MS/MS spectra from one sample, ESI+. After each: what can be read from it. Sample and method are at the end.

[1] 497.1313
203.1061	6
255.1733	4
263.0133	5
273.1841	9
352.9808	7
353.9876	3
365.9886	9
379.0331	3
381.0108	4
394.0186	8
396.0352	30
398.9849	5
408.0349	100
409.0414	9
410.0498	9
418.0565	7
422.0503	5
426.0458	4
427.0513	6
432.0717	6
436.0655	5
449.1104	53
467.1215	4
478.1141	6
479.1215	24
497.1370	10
Ranked ion formulas (unconfirmed): C24H25N4O4S2+ (97% of fragment height). Mass differences fit H2O to 479.1215. Retention 4.9 min.

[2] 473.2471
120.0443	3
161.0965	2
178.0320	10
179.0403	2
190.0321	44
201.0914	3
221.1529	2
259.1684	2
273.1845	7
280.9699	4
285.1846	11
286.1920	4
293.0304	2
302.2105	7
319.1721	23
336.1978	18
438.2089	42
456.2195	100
Best ion formula, uncertain: C26H37N2O4S+. Retention 4.9 min.
Peak formulas, by exact mass: 178.0320 C9H8NOS+ | 190.0321 C10H8NOS+ | 273.1845 C18H25O2+ | 285.1846 C19H25O2+ | 302.2105 C19H28NO2+ | 319.1721 C19H27O2S+ | 336.1978 C19H30NO2S+ | 438.2089 C26H32NO3S+ loss of H2O + NH3 | 456.2195 C26H34NO4S+ loss of NH3

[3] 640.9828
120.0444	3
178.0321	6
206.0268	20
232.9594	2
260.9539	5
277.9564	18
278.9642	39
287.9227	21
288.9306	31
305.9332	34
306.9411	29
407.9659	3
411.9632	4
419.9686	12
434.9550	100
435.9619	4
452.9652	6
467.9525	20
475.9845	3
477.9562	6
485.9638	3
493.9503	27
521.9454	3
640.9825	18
Likely inorganic or metal-containing ion. Retention 4.9 min.

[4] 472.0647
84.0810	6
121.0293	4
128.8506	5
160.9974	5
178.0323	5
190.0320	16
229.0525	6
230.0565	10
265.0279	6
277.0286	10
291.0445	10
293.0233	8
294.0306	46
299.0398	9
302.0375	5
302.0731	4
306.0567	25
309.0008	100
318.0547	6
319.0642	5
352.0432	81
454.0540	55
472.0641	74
Ranked ion formulas (unconfirmed): C17H18N3O11S+ (94% of fragment height). Mass differences fit H2O to 454.0540. By mass alone: 84.0810 C5H10N+. Retention 4.9 min.

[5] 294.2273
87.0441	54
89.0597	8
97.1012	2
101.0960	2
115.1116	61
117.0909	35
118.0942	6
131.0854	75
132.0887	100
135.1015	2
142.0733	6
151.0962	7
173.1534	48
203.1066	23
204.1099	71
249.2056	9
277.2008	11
Likely formula C14H28O5 ([M+NH4]+, ion C14H32NO5+). Retention 4.9 min.
Peak formulas, by exact mass: 87.0441 C4H7O2+ | 89.0597 C4H9O2+ | 115.1116 C7H15O+ | 117.0909 C6H13O2+ | 131.0854 C10H11+ | 151.0962 C6H15O4+ | 173.1534 C10H21O2+ | 249.2056 C13H29O4+ loss of CH3NO | 277.2008 C14H29O5+ loss of NH3

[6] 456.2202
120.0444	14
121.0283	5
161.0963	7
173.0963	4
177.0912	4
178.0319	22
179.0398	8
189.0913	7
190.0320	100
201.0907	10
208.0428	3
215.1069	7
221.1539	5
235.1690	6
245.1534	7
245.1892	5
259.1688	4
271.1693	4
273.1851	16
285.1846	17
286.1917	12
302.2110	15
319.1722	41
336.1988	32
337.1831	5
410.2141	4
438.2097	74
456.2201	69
Likely formula C26H33NO4S ([M+H]+, ion C26H34NO4S+). Retention 4.9 min.
Peak formulas, by exact mass: 120.0444 C7H6NO+ | 121.0283 C7H5O2+ | 161.0963 C11H13O+ | 173.0963 C12H13O+ | 177.0912 C11H13O2+ | 178.0319 C9H8NOS+ | 189.0913 C12H13O2+ | 190.0320 C10H8NOS+ | 201.0907 C13H13O2+ | 215.1069 C14H15O2+ | 221.1539 C14H21O2+ | 235.1690 C15H23O2+ | 245.1534 C16H21O2+ | 245.1892 C17H25O+ | 273.1851 C18H25O2+ | 285.1846 C19H25O2+ | 286.1917 C19H26O2+• | 302.2110 C19H28NO2+ | 319.1722 C19H27O2S+ | 336.1988 C19H30NO2S+ | 337.1831 C19H29O3S+ | 438.2097 C26H32NO3S+ loss of H2O | 456.2201 C26H34NO4S+ precursor

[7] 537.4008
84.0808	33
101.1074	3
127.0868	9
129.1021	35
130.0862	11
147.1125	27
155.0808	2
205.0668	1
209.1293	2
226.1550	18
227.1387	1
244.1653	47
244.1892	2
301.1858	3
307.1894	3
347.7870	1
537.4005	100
Best ion formula, uncertain: C29H53N4O5+. Retention 4.8 min.
Peak formulas, by exact mass: 84.0808 C5H10N+ | 101.1074 C5H13N2+ | 127.0868 C6H11N2O+ | 129.1021 C6H13N2O+ | 130.0862 C6H12NO2+ | 147.1125 C6H15N2O2+ | 155.0808 C7H11N2O2+ | 226.1550 C11H20N3O2+ | 244.1653 C11H22N3O3+ | 301.1858 C13H25N4O4+ | 307.1894 C18H27O4+ | 537.4005 C29H53N4O5+ precursor

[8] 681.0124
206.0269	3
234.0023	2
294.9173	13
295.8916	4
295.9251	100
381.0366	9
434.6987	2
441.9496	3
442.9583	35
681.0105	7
Likely inorganic or metal-containing ion. Retention 4.9 min.

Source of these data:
Sample origin: Pseudomonas
Instrument: Q Exactive
This injection: fraction: 18
Dataset: Fractions Pseudomonas
Keywords: Bioactivity guided fractionation
